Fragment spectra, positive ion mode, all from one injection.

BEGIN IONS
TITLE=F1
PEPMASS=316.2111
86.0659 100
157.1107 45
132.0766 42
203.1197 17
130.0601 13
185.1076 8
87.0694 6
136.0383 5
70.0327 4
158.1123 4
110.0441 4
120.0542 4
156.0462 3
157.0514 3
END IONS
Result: Ion formula probably C16H30NO5+. This scan alone may not settle the call. Much of the strong signal is not assigned to this ion. tR 2.8 min.

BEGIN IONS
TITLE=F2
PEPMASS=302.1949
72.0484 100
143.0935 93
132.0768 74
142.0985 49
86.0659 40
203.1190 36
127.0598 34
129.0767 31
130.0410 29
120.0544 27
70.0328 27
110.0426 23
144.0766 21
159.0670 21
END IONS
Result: Unknown. tR 2.6 min.

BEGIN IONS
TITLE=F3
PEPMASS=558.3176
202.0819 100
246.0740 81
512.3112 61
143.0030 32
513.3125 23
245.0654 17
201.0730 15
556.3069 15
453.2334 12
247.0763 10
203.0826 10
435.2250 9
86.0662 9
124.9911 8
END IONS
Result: Losses from the precursor: CH2O2 to 512.3112. tR 3.4 min.

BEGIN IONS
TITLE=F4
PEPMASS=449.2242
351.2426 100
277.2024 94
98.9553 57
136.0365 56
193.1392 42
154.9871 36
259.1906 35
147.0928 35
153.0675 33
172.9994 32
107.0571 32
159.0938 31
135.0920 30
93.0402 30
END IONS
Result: Small ions: 135.0920 C8H11N2+. tR 3.6 min.

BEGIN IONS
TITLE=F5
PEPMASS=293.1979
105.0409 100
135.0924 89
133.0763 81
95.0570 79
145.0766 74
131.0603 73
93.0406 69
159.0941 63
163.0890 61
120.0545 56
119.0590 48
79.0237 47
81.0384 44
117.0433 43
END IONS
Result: Small ions: 133.0763 C8H9N2+, 131.0603 C8H7N2+. tR 3.4 min.

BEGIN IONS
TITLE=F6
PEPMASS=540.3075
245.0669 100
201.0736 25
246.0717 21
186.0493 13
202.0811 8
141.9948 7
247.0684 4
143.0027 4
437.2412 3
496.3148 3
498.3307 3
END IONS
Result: Candidate ion formulas, none certain: C26H48NNaO7P+ 0.10. tR 3.5 min.

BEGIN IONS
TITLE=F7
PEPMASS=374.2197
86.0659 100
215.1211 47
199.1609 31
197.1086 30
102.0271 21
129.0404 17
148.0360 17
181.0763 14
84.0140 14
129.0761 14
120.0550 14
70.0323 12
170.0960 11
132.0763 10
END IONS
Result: Small ions: 170.0960 C12H12N+, 120.0550 C6H6N3+. tR 2.7 min.

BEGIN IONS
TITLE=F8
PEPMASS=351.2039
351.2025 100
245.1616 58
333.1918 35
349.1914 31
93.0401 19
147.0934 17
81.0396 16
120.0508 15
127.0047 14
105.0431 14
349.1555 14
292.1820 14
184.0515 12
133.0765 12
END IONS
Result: Losses from the precursor: H2O to 333.1918. tR 3.4 min.

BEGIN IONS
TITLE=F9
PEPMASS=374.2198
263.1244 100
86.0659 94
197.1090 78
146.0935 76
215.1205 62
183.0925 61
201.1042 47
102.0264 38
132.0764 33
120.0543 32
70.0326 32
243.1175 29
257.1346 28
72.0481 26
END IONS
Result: Unassigned. tR 2.9 min.

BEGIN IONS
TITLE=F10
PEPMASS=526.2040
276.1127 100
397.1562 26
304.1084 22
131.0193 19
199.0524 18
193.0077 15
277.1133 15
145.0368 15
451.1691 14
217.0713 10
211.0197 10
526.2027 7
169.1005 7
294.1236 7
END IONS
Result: Losses from the precursor: C2H5NO2 to 451.1691. Small ions: 169.1005 C13H13+. tR 2.4 min.

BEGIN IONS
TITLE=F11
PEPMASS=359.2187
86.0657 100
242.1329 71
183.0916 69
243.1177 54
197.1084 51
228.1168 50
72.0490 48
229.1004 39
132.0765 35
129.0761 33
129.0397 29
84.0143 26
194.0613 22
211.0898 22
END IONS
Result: Not annotated. tR 2.5 min.

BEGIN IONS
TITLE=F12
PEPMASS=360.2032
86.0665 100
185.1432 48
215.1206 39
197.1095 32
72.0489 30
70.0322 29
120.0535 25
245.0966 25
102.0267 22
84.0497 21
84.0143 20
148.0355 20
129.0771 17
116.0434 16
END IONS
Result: No confident match or formula. tR 2.4 min.

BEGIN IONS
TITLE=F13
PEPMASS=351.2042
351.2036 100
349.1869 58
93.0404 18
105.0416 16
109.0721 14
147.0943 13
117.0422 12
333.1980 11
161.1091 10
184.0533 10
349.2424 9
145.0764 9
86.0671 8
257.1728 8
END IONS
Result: Small ions: 145.0764 C9H9N2+. tR 3.7 min.

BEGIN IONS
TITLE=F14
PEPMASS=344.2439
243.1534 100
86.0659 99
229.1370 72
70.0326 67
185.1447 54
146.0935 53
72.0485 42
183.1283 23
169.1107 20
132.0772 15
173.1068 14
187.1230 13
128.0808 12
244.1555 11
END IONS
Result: Ion formula probably C18H34NO5+. Much of the strong signal is not assigned to this ion. tR 3.0 min.

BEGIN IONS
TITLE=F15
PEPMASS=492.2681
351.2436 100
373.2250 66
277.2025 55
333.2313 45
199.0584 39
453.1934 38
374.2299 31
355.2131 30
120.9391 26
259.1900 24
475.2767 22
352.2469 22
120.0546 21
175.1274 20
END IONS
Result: Unknown. tR 3.6 min.

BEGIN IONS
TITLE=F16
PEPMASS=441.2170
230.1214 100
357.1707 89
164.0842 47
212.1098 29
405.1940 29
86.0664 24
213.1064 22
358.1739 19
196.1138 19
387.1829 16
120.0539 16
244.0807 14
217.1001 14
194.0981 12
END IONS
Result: Losses from the precursor: 2 H2O to 405.1940, 3 H2O to 387.1829. tR 2.6 min.

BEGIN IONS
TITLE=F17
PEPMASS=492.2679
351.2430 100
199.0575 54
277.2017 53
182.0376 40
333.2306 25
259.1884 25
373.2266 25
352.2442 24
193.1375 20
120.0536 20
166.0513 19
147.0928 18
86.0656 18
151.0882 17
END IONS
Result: Unknown. tR 3.6 min.

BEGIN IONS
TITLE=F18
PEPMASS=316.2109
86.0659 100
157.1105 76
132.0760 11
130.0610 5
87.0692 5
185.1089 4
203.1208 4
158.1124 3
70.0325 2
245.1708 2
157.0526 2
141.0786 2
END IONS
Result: Ion formula probably C16H30NO5+. This scan alone may not settle the call. Much of the strong signal is not assigned to this ion. tR 2.7 min.

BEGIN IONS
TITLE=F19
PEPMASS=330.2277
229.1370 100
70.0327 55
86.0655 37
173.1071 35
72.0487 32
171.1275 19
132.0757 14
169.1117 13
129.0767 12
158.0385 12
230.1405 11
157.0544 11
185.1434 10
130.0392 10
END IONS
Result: Ion formula probably C17H32NO5+. This scan alone may not settle the call. Much of the strong signal is not assigned to this ion. tR 2.7 min.

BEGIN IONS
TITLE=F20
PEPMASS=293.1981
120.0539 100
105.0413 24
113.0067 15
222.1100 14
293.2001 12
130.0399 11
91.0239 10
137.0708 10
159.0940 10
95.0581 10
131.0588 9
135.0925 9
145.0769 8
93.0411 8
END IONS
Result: Unassigned. tR 3.5 min.

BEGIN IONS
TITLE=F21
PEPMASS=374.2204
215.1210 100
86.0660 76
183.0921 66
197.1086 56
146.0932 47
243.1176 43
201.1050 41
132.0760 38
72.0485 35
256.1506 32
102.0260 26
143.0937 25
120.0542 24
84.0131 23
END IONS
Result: Unknown. tR 2.9 min.

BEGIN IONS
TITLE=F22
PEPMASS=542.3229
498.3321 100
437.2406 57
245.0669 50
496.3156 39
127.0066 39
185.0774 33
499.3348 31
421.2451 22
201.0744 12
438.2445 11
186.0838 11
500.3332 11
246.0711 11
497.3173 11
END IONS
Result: Losses from the precursor: CO2 to 498.3321, CH2O2 to 496.3156. tR 3.4 min.

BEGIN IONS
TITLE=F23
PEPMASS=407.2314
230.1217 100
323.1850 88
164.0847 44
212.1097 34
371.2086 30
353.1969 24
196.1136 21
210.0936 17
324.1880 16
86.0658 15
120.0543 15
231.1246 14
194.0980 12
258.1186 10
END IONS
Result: Losses from the precursor: 2 H2O to 371.2086. tR 2.4 min.

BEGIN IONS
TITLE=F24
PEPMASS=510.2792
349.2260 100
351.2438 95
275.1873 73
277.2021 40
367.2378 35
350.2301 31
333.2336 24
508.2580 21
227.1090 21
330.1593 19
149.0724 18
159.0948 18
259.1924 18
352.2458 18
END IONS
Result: Unassigned. tR 3.6 min.

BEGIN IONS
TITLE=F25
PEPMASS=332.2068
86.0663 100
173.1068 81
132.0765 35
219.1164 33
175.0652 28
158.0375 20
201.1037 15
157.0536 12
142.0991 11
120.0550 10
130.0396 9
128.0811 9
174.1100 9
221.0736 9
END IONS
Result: Small ions: 173.1068 C11H13N2+, 130.0396 C7H4N3+, 128.0811 C5H10N3O+, 120.0550 C6H6N3+. tR 2.8 min.

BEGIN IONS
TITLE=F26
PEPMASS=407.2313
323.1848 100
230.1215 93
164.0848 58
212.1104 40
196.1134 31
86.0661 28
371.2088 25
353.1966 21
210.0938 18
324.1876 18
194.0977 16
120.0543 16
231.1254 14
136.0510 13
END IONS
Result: Losses from the precursor: 2 H2O to 371.2088. tR 2.6 min.

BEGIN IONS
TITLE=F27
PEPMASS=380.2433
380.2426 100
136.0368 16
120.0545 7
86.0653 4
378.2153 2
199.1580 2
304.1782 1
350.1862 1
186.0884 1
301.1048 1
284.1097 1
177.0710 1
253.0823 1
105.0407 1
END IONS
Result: Ion formula probably C21H34NO5+. Class: Benzene and substituted derivatives. tR 3.3 min.

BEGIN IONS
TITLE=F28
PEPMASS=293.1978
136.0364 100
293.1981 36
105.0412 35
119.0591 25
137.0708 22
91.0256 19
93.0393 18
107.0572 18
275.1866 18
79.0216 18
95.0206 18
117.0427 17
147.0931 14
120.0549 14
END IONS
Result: Losses from the precursor: H2O to 275.1866. Small ions: 120.0549 C6H6N3+. tR 3.4 min.

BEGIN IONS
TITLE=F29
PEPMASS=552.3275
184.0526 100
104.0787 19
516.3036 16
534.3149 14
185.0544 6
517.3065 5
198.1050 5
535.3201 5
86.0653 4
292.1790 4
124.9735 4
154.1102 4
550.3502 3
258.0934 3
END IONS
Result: Losses from the precursor: H2O to 534.3149, 2 H2O to 516.3036. tR 3.6 min.

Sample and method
Source given for the study: Several mushrooms species
Mass spectrometer: impact HD
Material: mushroom fruiting body tissue
Extract: methanol
Setting: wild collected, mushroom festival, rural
Dataset: Mount Pisgah Mushrooms 2019 Samples
